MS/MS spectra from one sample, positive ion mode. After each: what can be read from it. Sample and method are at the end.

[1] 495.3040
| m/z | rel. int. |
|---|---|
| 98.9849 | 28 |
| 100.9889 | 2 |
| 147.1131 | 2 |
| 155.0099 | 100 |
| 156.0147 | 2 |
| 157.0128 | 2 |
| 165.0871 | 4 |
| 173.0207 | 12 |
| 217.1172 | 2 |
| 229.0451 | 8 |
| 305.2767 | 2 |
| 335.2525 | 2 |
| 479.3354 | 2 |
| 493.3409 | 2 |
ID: Likely formula C24H47O8P ([M+H]+, ion C24H48O8P+). Likely class: Glycerophospholipids. It comes off at 10.5 min.

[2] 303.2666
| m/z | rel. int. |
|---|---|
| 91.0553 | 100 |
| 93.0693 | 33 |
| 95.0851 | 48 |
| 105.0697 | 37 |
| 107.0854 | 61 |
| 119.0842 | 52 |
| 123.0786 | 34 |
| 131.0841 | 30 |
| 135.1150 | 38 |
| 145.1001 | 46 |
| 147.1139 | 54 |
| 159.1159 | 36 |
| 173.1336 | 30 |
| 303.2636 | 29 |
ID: Ion formula probably C21H35O+. It comes off at 12.0 min.

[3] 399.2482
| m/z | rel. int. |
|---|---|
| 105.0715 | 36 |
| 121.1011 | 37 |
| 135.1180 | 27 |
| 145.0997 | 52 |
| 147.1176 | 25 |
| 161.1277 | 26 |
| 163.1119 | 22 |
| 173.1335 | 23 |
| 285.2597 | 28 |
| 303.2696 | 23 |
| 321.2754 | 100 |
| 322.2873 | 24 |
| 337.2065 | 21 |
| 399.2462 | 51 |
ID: Low-mass fragments fit 135.1180 C10H15+. Formula: undetermined. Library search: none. It comes off at 12.2 min.

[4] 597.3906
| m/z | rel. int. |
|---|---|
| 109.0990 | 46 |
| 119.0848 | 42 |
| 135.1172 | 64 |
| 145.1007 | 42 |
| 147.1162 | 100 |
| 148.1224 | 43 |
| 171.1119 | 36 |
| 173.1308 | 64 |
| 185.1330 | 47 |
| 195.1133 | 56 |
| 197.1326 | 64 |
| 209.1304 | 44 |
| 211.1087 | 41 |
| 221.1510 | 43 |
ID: Main product ions: 147.1162 C11H15+, 135.1172 C10H15+. Ion formula probably C40H53O4+. Likely class: Prenol lipids. It comes off at 12.9 min.

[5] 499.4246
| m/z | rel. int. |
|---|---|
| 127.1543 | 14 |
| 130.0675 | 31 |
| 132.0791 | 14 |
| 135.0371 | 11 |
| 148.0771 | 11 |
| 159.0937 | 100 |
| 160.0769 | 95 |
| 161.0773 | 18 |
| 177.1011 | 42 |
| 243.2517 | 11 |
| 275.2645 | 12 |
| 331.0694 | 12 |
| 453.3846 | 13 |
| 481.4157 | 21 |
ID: Losses from the precursor: H2O to 481.4157, C2H6O to 453.3846. The ion is C32H55N2O2+. It comes off at 14.4 min.

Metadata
Organism: Homo sapiens
Acquired on: maXis
Study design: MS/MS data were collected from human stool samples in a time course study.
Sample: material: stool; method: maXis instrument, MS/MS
Dataset: Human Stool Study from Human Stool
